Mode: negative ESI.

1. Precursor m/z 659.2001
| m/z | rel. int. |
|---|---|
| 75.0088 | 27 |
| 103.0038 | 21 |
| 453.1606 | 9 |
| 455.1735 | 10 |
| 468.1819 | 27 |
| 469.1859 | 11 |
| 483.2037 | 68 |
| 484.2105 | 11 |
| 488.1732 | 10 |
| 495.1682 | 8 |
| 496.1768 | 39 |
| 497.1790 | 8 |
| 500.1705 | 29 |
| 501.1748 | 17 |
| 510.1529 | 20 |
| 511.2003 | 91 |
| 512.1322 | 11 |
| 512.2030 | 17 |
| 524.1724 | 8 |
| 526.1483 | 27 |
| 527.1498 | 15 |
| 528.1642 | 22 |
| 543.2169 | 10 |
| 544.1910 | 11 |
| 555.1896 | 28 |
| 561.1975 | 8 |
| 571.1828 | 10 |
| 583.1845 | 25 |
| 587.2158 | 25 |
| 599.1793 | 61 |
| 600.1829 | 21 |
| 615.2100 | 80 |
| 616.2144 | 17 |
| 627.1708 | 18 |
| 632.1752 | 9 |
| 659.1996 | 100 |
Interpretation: Mass differences fit CO2 to 615.2100, C2H4O2 to 599.1793. Low-mass fragments fit 103.0038 C3H3O4-, 75.0088 C2H3O3-. Formula candidates: C33H31N4O11- 0.17. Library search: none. Collision energy 27.5.

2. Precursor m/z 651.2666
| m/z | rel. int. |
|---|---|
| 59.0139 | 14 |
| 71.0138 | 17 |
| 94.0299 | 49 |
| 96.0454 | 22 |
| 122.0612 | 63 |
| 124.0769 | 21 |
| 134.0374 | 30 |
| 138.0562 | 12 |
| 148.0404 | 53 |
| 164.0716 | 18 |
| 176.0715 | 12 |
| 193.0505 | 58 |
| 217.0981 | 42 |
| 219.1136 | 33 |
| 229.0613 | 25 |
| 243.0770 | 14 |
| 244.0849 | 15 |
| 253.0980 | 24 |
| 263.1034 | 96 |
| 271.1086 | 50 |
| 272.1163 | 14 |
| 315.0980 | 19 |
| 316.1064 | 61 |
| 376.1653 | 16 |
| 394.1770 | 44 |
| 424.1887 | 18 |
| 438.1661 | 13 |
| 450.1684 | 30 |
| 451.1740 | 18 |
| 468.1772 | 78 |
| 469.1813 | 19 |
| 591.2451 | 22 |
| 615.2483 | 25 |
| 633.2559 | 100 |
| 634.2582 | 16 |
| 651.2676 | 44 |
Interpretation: Mass differences fit H2O to 633.2559, C2H4O2 to 591.2451. Low-mass fragments fit 148.0404 C8H6NO2-, 138.0562 C7H8NO2-, 124.0769 C7H10NO-, 122.0612 C7H8NO-, 96.0454 C5H6NO-, 94.0299 C5H4NO-, 71.0138 C3H3O2-, 59.0139 C2H3O2-. No formula scored well. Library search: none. Collision energy 27.5.

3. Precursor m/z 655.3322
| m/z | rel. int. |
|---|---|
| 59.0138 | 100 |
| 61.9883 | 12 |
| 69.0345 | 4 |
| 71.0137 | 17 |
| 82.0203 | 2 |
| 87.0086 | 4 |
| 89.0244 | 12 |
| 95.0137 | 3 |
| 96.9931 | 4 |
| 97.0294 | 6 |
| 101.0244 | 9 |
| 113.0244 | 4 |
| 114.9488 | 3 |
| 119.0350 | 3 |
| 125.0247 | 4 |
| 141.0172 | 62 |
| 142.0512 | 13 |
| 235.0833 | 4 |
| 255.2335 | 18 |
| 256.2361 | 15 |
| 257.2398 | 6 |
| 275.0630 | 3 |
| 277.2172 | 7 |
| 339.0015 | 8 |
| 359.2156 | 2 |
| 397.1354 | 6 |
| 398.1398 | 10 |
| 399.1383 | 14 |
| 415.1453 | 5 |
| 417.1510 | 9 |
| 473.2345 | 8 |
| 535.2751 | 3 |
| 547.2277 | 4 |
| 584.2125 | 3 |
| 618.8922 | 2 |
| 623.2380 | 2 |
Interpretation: Low-mass fragments fit 142.0512 C6H8NO3-, 101.0244 C4H5O3-, 97.0294 C5H5O2-, 89.0244 C3H5O3-, 71.0137 C3H3O2-, 59.0138 C2H3O2-. No formula scored well. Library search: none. Collision energy 27.5.

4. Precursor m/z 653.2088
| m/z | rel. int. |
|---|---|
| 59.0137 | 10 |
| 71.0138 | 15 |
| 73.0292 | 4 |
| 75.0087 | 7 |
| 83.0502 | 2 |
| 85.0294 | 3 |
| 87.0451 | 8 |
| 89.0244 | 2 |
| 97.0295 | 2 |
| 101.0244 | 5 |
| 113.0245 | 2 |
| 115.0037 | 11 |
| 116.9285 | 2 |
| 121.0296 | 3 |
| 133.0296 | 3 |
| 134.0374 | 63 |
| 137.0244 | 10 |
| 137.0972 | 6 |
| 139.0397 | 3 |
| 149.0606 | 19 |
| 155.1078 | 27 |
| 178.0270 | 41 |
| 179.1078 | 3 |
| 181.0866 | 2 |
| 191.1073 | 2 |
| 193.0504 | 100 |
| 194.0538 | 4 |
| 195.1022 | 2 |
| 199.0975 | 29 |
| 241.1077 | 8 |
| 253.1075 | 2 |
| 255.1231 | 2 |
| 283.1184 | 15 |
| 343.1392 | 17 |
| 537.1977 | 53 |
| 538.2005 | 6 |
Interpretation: C30H37O16-; most likely C30H38O16 as [M-H]-. No structure assigned. Collision energy 27.5.
Peak assignments: 537.1977 = C26H33O12- | 283.1184 = C14H19O6- | 241.1077 = C12H17O5- | 199.0975 = C10H15O4- | 193.0504 = C10H9O4- | 178.0270 = C9H6O4-• | 155.1078 = C9H15O2- | 149.0606 = C9H9O2- | 137.0972 = C9H13O- | 137.0244 = C7H5O3- | 134.0374 = C8H6O2-• | 115.0037 = C4H3O4- | 101.0244 = C4H5O3- | 87.0451 = C4H7O2- | 75.0087 = C2H3O3- | 73.0292 = C3H5O2- | 71.0138 = C3H3O2- | 59.0137 = C2H3O2-

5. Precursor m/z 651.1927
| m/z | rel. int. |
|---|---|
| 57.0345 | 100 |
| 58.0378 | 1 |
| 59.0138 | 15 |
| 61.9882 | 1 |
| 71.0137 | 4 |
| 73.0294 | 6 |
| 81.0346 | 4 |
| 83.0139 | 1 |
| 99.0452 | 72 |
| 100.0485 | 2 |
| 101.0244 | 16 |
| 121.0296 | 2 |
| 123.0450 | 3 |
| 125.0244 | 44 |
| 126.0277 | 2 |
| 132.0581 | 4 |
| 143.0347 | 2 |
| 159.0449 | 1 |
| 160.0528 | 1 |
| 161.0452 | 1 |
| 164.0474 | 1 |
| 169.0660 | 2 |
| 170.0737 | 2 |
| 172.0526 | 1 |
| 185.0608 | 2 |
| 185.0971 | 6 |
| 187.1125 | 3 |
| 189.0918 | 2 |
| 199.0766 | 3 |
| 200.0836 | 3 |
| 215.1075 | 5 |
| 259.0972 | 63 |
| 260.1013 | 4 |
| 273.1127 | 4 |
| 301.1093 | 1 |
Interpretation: C30H35O16-; most likely C30H36O16 as [M-H]-. No structure assigned. Collision energy 27.5.
Peak assignments: 259.0972 = C15H15O4- | 215.1075 = C14H15O2- | 185.0971 = C13H13O- | 125.0244 = C6H5O3- | 101.0244 = C4H5O3- | 99.0452 = C5H7O2- | 81.0346 = C5H5O- | 73.0294 = C3H5O2- | 59.0138 = C2H3O2- | 57.0345 = C3H5O-

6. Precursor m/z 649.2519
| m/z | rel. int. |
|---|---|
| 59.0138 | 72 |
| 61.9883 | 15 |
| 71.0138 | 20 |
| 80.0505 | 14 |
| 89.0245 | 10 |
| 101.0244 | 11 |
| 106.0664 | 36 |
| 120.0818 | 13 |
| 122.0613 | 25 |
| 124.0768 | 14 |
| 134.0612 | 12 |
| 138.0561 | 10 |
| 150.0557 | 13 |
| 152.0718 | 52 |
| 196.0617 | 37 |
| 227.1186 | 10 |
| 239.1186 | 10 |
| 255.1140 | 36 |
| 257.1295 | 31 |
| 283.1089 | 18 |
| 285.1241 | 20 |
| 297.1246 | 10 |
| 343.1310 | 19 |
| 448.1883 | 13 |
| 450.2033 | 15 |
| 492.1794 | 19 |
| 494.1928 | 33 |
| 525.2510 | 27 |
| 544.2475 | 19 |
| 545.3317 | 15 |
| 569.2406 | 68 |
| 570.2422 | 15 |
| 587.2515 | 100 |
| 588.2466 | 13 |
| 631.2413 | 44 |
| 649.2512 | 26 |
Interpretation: Mass differences fit H2O to 631.2413. Low-mass fragments fit 152.0718 C8H10NO2-, 138.0561 C7H8NO2-, 124.0768 C7H10NO-, 122.0613 C7H8NO-, 120.0818 C8H10N-, 106.0664 C7H8N-, 101.0244 C4H5O3-, 89.0245 C3H5O3-, 80.0505 C5H6N-, 71.0138 C3H3O2-, 59.0138 C2H3O2-. Formula candidates: C33H37N4O10- 0.34. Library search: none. Collision energy 27.5.

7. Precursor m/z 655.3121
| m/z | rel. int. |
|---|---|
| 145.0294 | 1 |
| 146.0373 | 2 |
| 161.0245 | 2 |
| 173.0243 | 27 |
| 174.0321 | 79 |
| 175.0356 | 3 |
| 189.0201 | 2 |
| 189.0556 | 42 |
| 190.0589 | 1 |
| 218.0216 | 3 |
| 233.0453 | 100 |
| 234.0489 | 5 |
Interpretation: No formula scored well. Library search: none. Collision energy 27.5.

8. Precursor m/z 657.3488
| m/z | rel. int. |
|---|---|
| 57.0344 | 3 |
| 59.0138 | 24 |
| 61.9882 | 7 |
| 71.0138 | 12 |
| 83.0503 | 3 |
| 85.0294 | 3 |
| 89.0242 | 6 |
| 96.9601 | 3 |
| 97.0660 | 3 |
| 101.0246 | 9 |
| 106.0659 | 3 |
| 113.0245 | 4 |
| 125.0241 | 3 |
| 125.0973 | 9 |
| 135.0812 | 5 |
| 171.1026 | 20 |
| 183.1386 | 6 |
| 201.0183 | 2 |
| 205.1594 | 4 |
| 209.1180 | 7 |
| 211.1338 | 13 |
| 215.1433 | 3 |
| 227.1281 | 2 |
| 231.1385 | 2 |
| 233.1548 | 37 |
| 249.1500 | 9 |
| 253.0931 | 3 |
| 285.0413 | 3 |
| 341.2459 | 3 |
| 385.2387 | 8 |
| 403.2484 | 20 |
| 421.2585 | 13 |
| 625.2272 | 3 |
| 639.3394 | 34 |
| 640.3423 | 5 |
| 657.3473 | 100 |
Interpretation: Best ion formula, uncertain: C33H53O13-. Likely class: Steroids and steroid derivatives. Collision energy 27.5.
Peak assignments: 657.3473 = C33H53O13- (precursor) | 639.3394 = C33H51O12- | 403.2484 = C24H35O5- | 385.2387 = C24H33O4- | 285.0413 = C15H9O6- | 253.0931 = C9H17O8- | 249.1500 = C15H21O3- | 233.1548 = C15H21O2- | 211.1338 = C12H19O3- | 209.1180 = C12H17O3- | 205.1594 = C14H21O- | 183.1386 = C11H19O2- | 171.1026 = C9H15O3- | 135.0812 = C9H11O- | 125.0973 = C8H13O- | 125.0241 = C6H5O3- | 113.0245 = C5H5O3- | 101.0246 = C4H5O3- | 97.0660 = C6H9O- | 89.0242 = C3H5O3- | 85.0294 = C4H5O2- | 83.0503 = C5H7O- | 71.0138 = C3H3O2- | 59.0138 = C2H3O2- | 57.0344 = C3H5O-

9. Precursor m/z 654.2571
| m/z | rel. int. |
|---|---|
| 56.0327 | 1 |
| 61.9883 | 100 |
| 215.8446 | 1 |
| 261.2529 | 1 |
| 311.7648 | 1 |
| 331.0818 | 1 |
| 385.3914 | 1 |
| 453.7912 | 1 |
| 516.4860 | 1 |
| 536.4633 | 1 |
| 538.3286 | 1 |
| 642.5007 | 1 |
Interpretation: Formula candidates: C34H40NO12- 0.24. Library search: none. Collision energy 27.5.

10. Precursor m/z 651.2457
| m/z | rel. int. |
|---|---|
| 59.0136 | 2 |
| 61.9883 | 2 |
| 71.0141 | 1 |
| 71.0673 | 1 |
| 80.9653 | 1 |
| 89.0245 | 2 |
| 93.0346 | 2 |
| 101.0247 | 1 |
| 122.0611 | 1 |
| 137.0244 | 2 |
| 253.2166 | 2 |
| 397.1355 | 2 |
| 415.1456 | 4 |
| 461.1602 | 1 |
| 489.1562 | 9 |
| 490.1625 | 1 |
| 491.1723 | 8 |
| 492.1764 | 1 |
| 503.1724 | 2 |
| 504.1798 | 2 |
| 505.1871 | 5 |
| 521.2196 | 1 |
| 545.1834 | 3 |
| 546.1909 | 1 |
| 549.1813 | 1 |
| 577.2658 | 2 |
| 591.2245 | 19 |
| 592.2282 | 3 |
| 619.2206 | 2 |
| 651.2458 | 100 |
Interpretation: Mass differences fit CH4O to 619.2206, C2H4O2 to 591.2245, C6H10O4 to 505.1871. Low-mass fragments fit 93.0346 C6H5O-, 89.0245 C3H5O3-, 71.0141 C3H3O2-, 59.0136 C2H3O2-. No formula scored well. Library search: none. Collision energy 27.5.

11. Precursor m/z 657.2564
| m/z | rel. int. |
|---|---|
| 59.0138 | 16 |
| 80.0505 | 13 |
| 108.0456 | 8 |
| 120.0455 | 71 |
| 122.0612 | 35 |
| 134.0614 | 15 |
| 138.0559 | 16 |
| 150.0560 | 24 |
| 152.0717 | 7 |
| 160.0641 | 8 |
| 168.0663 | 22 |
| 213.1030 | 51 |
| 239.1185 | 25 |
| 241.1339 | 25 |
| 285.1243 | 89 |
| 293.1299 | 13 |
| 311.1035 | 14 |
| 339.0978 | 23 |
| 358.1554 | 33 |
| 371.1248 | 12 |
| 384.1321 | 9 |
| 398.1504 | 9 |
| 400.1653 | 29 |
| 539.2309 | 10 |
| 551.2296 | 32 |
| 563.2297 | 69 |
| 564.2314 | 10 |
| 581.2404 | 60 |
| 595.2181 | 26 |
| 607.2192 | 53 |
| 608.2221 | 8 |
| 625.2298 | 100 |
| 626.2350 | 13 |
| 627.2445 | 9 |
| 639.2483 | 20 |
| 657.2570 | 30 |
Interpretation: Mass differences fit H2O to 639.2483, CH4O to 625.2298. Low-mass fragments fit 152.0717 C8H10NO2-, 150.0560 C8H8NO2-, 138.0559 C7H8NO2-, 122.0612 C7H8NO-, 108.0456 C6H6NO-, 80.0505 C5H6N-, 59.0138 C2H3O2-. No formula scored well. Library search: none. Collision energy 27.5.

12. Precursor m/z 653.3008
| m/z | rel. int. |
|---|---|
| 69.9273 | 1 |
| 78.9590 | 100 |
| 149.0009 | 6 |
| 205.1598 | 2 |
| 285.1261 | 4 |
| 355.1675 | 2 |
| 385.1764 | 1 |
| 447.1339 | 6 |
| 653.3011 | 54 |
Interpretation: Best ion formula, uncertain: C33H51O9P2-. Collision energy 27.5.
Peak assignments: 653.3011 = C33H51O9P2- (precursor) | 447.1339 = C19H29O8P2- | 149.0009 = C4H6O4P- | 78.9590 = O3P-

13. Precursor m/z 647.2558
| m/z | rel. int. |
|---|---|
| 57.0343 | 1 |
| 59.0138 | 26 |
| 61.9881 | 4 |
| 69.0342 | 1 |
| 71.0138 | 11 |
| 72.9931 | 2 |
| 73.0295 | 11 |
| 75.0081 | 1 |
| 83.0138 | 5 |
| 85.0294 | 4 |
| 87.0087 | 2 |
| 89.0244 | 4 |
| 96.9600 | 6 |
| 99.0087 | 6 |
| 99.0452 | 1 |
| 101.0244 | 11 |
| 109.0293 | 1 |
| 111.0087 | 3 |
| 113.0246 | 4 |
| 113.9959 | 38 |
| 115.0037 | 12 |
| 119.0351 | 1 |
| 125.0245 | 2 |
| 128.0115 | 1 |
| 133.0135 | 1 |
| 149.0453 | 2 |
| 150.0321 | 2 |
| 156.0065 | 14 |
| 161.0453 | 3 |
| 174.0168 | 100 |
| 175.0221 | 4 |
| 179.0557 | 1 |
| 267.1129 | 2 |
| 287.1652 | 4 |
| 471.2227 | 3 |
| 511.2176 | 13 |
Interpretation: Low-mass fragments fit 115.0037 C4H3O4-, 101.0244 C4H5O3-, 99.0087 C4H3O3-, 73.0295 C3H5O2-, 71.0138 C3H3O2-, 59.0138 C2H3O2-. Formula candidates: C30H47O11S2- 0.12. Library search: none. Collision energy 27.5.

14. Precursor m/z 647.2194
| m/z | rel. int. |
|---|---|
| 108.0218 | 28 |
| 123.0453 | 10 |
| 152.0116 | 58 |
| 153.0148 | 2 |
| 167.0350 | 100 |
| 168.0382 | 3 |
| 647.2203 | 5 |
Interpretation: Best ion formula, uncertain: C28H39O17-. Collision energy 27.5.
Peak assignments: 647.2203 = C28H39O17- (precursor) | 167.0350 = C8H7O4- | 152.0116 = C7H4O4-• | 123.0453 = C7H7O2- | 108.0218 = C6H4O2-•

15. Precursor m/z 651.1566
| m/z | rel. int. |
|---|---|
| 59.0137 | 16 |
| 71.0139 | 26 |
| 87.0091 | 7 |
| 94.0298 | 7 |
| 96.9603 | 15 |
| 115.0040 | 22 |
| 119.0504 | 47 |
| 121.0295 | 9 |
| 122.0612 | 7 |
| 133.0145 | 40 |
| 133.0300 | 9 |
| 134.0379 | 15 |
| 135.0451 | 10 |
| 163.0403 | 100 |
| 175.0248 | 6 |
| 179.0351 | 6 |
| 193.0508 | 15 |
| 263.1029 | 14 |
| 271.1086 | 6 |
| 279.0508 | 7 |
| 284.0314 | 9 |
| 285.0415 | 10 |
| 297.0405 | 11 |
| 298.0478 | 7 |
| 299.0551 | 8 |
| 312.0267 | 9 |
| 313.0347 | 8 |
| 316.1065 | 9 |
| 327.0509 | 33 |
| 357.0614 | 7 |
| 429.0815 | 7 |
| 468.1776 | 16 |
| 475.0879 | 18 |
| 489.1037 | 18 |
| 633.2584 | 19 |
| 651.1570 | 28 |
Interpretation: C29H31O17-; most likely C29H32O17 as [M-H]-. No structure assigned. Collision energy 27.5.
Peak assignments: 651.1570 = C29H31O17- (precursor) | 489.1037 = C23H21O12- | 475.0879 = C22H19O12- | 357.0614 = C18H13O8- | 327.0509 = C17H11O7- | 297.0405 = C16H9O6- | 285.0415 = C15H9O6- | 279.0508 = C13H11O7- | 193.0508 = C10H9O4- | 179.0351 = C9H7O4- | 175.0248 = C6H7O6- | 163.0403 = C9H7O3- | 135.0451 = C8H7O2- | 134.0379 = C8H6O2-• | 133.0300 = C8H5O2- | 133.0145 = C4H5O5- | 121.0295 = C7H5O2- | 119.0504 = C8H7O- | 115.0040 = C4H3O4- | 87.0091 = C3H3O3- | 71.0139 = C3H3O2- | 59.0137 = C2H3O2-

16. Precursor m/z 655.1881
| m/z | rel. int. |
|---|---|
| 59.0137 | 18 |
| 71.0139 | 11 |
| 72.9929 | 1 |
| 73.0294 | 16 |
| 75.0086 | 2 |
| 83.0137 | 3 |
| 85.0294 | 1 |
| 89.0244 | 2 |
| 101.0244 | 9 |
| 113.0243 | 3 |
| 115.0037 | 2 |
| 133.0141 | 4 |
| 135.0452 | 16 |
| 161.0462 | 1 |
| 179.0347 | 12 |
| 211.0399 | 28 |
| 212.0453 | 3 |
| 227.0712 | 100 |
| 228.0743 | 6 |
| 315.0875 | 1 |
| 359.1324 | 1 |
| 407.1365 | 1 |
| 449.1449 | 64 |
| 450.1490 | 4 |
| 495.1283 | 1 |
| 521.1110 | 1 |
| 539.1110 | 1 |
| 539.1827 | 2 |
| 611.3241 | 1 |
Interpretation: C29H35O17-; most likely C29H36O17 as [M-H]-. No structure assigned. Collision energy 27.5.
Peak assignments: 449.1449 = C22H25O10- | 227.0712 = C14H11O3- | 211.0399 = C13H7O3- | 179.0347 = C9H7O4- | 135.0452 = C8H7O2- | 133.0141 = C4H5O5- | 101.0244 = C4H5O3- | 73.0294 = C3H5O2- | 71.0139 = C3H3O2- | 59.0137 = C2H3O2-

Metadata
Source given for the study: Ficus carica
MS platform: Q Exactive
Project: Reference metabolome of Ficus carica, several tissues, redundant spectra removed
